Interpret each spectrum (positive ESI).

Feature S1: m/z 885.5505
885.5460 / 65 = C55H73N4O6+ (precursor)
857.5542 / 46 = C54H73N4O5+
609.2615 / 75
608.2584 / 403
607.2552 / 999 = C35H35N4O6+
607.1599 / 30
606.2471 / 132 = C35H34N4O6+•
605.2536 / 34
593.2849 / 25
579.2595 / 101 = C34H35N4O5+
549.2433 / 42
548.2374 / 345
547.2338 / 820 = C33H31N4O4+
547.1135 / 26
546.2203 / 59
545.2191 / 71 = C33H29N4O4+
534.2328 / 32
533.2341 / 31
520.2515 / 39
519.2404 / 87 = C32H31N4O3+
476.2262 / 28
475.2108 / 66
474.2019 / 45 = C27H28N3O5+
473.2063 / 37
447.2260 / 39
283.0238 / 44
184.0733 / 122
83.0863 / 27
ID: Ion C55H73N4O6+, likely [M+H]+ of C55H72N4O6; structure open. Likely class: Tetrapyrroles and derivatives. RT = 5.6 min.
Structure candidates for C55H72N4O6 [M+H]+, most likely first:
- C=CC1=C(C)C2=NC1=CC1=NC(=C(CC)C1=CO)C=c1[nH]c3c(c1C)C(=O)C(C(=O)OC)C=3C1=NC(=C2)C(C)C1CCC(=O)OCC=C(C)CCCC(C)CCCC(C)CCCC(C)C 30%
- C=CC1=C(C)C2=NC1=CC1=NC(=CC3=NC4=C(C5=NC(=C2)C(C)C5CCC(=O)OCC=C(C)CCCC(C)CCCC(C)CCCC(C)C)C(O)(C(=O)OC)C(=O)C4=C3C)C(CC)=C1C 7%
- C=CC1=C2C=C3N=C(C=c4[nH]c5c(c4C)C(=O)C(C(=O)OC)C=5C4=NC(=CC(=N2)C1=CO)C(C)C4CCC(=O)OCC=C(C)CCCC(C)CCCC(C)CCCC(C)C)C(CC)=C3C 4%
- none of these 59%

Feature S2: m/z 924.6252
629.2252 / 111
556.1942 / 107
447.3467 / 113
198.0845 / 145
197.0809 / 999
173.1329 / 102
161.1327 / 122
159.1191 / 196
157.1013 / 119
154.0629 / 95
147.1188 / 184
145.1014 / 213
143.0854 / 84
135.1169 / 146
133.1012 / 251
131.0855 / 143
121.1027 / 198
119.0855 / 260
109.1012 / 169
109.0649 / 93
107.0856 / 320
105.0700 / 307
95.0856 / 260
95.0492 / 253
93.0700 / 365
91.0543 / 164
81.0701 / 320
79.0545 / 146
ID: Fragments with one fitting formula: 173.1329 C13H17+, 161.1327 C12H17+, 157.1013 C12H13+, 145.1014 C11H13+, 143.0854 C11H11+, 135.1169 C10H15+, 133.1012 C10H13+, 131.0855 C10H11+, 119.0855 C9H11+, 109.1012 C8H13+, 107.0856 C8H11+, 105.0700 C8H9+, 95.0856 C7H11+, 93.0700 C7H9+, 91.0543 C7H7+, 81.0701 C6H9+, 79.0545 C6H7+. Possible markers: 91.0543 (benzyl or tropylium). Formula: undetermined. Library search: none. RT = 5.8 min

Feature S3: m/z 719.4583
719.4589 / 252 = C39H69NaO8P+ (precursor)
623.4953 / 165
622.4890 / 586
621.4857 / 999 = C39H66NaO4+
603.5328 / 91
600.5073 / 174
599.5037 / 390 = C37H68NaO4+
590.5358 / 81
589.5233 / 92 = C38H69O4+
577.5253 / 81
576.5187 / 69
447.3549 / 77
184.0760 / 103
135.1168 / 97 = C10H15+
133.1012 / 107 = C10H13+
123.1169 / 131 = C9H15+
121.1025 / 114
120.9661 / 610
119.0857 / 93 = C9H11+
109.1014 / 235 = C8H13+
107.0858 / 125 = C8H11+
97.1014 / 118 = C7H13+
95.0856 / 524 = C7H11+
93.0701 / 189 = C7H9+
91.0543 / 92 = C7H7+
83.0857 / 167 = C6H11+
81.0701 / 633 = C6H9+
79.0546 / 133 = C6H7+
ID: Ion formula probably C39H69NaO8P+. RT = 5.6 min

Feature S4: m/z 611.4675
611.4733 / 258 = C39H63O5+ (precursor)
447.3543 / 125
371.2338 / 113
335.2572 / 132 = C21H35O3+
294.1336 / 241
259.2094 / 126
177.1122 / 174
173.1348 / 113
161.1348 / 129
159.1171 / 144 = C12H15+
147.1172 / 143 = C11H15+
135.1185 / 151
133.1028 / 186
133.0861 / 539
131.0871 / 111
121.1026 / 164
119.0871 / 143
109.1024 / 169
107.0857 / 169 = C8H11+
105.0701 / 153 = C8H9+
97.1022 / 111 = C7H13+
95.0856 / 279 = C7H11+
93.0700 / 229 = C7H9+
89.0598 / 999
85.1013 / 225 = C6H13+
83.0857 / 139 = C6H11+
81.0701 / 302 = C6H9+
79.0552 / 115 = C6H7+
ID: Ion formula probably C39H63O5+. RT = 5.8 min

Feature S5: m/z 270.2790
270.2790 / 999 = C17H36NO+ (precursor)
228.2356 / 17
159.1577 / 38
158.1541 / 333 = C9H20NO+
ID: Ion C17H36NO+, likely [M+H]+ of C17H35NO; structure open. RT = 5.7 min.
Structure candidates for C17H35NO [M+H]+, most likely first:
- N-octylnonanamide, CCCCCCCCNC(=O)CCCCCCCC 14%
- N-nonyloctanamide, CCCCCCCCCNC(=O)CCCCCCC 3%
- none of these 83%

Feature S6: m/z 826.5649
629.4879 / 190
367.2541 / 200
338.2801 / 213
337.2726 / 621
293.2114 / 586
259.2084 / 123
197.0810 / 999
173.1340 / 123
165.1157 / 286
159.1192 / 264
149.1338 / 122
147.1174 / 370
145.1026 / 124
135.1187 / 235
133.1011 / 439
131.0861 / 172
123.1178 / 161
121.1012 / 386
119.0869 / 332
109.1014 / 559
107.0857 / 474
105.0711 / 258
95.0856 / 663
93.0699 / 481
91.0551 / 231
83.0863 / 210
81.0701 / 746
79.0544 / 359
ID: Fragments with one fitting formula: 147.1174 C11H15+, 133.1011 C10H13+, 131.0861 C10H11+, 123.1178 C9H15+, 121.1012 C9H13+, 109.1014 C8H13+, 107.0857 C8H11+, 95.0856 C7H11+, 93.0699 C7H9+, 91.0551 C7H7+, 83.0863 C6H11+, 81.0701 C6H9+, 79.0544 C6H7+. Possible markers: 91.0551 (benzyl or tropylium). Formula: undetermined. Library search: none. RT = 5.9 min

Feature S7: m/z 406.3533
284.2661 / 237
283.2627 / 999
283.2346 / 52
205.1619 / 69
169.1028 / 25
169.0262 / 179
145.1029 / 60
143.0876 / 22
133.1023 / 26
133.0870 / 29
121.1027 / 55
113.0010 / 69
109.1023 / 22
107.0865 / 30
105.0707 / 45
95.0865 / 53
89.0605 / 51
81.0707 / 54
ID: Ion C22H48NO5+, likely [M+NH4]+ of C22H44O5; structure open. Some main peaks are unassigned, so the spectrum may be mixed. RT = 5.8 min

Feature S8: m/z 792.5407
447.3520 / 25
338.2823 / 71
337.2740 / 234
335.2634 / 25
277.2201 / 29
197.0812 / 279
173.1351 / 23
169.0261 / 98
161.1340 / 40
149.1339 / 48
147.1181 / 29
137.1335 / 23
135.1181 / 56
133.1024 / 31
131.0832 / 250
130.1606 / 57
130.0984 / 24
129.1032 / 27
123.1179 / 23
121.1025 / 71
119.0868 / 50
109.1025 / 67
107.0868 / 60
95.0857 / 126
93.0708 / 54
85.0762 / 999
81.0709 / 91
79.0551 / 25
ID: Fragments with one fitting formula: 95.0857 C7H11+, 93.0708 C7H9+, 85.0762 C4H9N2+, 81.0709 C6H9+. Formula: undetermined. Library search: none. RT = 5.9 min

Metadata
Organism or sample type: Zea mays
Mass spectrometer: Q-Exactive
Preparation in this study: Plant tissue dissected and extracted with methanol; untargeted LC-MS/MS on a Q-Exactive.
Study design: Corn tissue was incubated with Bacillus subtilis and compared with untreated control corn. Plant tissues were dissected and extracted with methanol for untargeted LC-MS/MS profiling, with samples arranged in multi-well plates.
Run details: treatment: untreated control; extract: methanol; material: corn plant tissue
Project: Corn-Bacillus Interaction V
MassIVE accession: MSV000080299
